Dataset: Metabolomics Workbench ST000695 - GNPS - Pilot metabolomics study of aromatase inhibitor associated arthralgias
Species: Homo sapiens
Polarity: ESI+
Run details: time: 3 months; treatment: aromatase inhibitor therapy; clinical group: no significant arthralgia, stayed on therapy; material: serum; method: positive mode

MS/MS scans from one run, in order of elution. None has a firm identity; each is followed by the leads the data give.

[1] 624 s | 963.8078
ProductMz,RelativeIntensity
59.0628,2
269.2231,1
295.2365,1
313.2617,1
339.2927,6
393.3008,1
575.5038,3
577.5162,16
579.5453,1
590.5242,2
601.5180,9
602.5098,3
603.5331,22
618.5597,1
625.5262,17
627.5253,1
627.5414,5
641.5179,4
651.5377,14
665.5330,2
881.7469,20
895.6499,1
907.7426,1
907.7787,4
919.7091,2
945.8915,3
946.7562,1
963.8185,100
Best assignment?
Best ion formula, uncertain: C61H107N2O6+. Another ion of the same compound would help confirm this. Confidence 0.64.
Peak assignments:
963.8185 precursor
907.7787 C59H103O6+ (loss of C2H4N2)
881.7469 C59H97N2O3+ (loss of C2H10O3)
651.5377 C43H71O4+
641.5179 C41H69O5+
618.5597 C43H72NO+
579.5453 C36H71N2O3+
393.3008 C24H41O4+
295.2365 C17H31N2O2+
269.2231 C15H29N2O2+

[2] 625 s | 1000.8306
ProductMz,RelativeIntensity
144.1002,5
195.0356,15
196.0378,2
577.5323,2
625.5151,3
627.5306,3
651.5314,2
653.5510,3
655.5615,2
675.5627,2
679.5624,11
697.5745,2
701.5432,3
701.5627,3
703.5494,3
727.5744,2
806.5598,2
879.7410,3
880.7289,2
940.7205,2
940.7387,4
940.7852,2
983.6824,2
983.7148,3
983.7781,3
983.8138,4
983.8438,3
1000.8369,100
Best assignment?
Best ion formula, uncertain: C65H110NO6+. Likely class: Glycerolipids. Confidence 0.80.
Peak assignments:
1000.8369 precursor
983.8138 C65H107O6+ (loss of NH3)
879.7410 C57H99O6+ (loss of C8H11N)
697.5745 C45H77O5+
679.5624 C45H75O4+
655.5615 C43H75O4+
653.5510 C43H73O4+
651.5314 C43H71O4+
627.5306 C41H71O4+
625.5151 C41H69O4+
577.5323 C41H69O+

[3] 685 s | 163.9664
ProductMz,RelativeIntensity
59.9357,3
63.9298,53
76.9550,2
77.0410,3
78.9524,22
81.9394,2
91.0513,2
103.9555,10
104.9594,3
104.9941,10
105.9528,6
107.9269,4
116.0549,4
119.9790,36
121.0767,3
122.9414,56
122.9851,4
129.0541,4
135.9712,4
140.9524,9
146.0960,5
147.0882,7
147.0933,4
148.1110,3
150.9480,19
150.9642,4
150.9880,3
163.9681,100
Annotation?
Likely inorganic or metal-containing ion. Confidence 0.80.

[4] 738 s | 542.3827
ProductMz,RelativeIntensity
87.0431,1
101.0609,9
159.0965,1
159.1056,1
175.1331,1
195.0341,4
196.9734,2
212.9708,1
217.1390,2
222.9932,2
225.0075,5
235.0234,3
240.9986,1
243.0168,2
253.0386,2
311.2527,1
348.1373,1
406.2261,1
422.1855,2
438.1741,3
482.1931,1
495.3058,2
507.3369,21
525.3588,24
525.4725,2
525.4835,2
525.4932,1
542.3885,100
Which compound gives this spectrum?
Precursor loses NH3 to 525.3588. Small ions: 101.0609 C5H9O2+.

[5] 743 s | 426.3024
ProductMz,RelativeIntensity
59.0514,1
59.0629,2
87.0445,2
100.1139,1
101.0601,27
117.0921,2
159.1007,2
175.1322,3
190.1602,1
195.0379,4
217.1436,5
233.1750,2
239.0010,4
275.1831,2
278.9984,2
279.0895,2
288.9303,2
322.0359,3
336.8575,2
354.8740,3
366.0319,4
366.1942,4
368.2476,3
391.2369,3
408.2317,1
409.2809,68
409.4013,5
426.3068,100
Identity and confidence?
Best ion formula, uncertain: C20H44NO8+. Confidence 0.57.
Peak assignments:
426.3068 precursor
409.2809 C20H41O8+ (loss of NH3)
217.1436 C11H21O4+
175.1322 C9H19O3+
101.0601 C5H9O2+
Structure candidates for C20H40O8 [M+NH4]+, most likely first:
CC(=O)OCC(C)OCC(C)OCC(C)OCC(C)OCC(C)OCC(C)O (in silico) (11%)
other (89%)

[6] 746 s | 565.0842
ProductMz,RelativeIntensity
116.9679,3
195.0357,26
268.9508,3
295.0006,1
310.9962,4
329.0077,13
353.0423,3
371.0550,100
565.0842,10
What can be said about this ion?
Ranked ion formulas (unconfirmed): C27H22N2O8PS+ (100% of fragment height).

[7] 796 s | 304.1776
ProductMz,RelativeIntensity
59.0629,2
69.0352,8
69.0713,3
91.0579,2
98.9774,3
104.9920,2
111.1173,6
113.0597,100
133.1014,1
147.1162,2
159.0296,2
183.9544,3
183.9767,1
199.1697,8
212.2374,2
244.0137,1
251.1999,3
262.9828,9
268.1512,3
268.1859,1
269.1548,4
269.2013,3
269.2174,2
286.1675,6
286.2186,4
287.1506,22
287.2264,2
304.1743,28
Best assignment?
Tentatively C=C(C)C(=O)OCCOCCOCCOC(=O)C(=C)C (C14H22O6, [M+NH4]+). Likely class: Carboxylic acids and derivatives. Confidence 0.66.
Peak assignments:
304.1743 precursor
287.1506 C14H23O6+ (loss of NH3)
286.1675 C14H24NO5+ (loss of H2O)
199.1697 C12H23O2+ (loss of C2H3NO4)
113.0597 C6H9O2+ (loss of C8H17NO4)
111.1173 C8H15+ (loss of C6H11NO6)
Structure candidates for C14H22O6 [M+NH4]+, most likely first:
C=C(C)C(=O)OCCOCCOCCOC(=O)C(=C)C (66%)
other (34%)

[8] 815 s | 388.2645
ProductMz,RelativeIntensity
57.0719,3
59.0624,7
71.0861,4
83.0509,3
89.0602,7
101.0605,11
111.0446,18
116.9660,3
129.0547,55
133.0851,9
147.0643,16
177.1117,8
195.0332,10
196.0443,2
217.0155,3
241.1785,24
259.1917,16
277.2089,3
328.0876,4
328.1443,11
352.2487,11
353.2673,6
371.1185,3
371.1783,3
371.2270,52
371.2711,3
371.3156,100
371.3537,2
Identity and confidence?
Small ions: 101.0605 C5H9O2+, 89.0602 C4H9O2+.

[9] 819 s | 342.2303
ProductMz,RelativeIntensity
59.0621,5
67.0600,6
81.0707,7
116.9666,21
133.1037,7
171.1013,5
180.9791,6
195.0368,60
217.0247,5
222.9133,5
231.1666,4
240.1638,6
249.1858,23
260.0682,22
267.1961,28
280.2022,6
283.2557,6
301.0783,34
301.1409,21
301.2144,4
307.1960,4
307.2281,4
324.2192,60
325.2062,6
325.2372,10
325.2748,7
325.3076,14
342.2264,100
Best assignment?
Precursor loses H2O to 324.2192. Small ions: 81.0707 C6H9+.

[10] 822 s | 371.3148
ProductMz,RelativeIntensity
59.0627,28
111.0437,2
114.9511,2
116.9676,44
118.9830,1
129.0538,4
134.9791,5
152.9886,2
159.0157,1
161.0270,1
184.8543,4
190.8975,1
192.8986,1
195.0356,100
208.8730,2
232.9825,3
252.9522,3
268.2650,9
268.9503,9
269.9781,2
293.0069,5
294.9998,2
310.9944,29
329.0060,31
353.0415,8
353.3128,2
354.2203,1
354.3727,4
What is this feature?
Best ion formula, uncertain: C22H43O4+. This spectrum alone may not be enough to confirm it. Much of the strong signal is not assigned to this ion.

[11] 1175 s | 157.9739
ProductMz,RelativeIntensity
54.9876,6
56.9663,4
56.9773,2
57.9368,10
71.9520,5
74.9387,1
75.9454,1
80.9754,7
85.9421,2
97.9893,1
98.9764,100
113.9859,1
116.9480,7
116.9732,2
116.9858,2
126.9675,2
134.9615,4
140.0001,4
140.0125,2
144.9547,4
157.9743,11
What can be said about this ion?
Likely inorganic or metal-containing ion. Confidence 0.80.
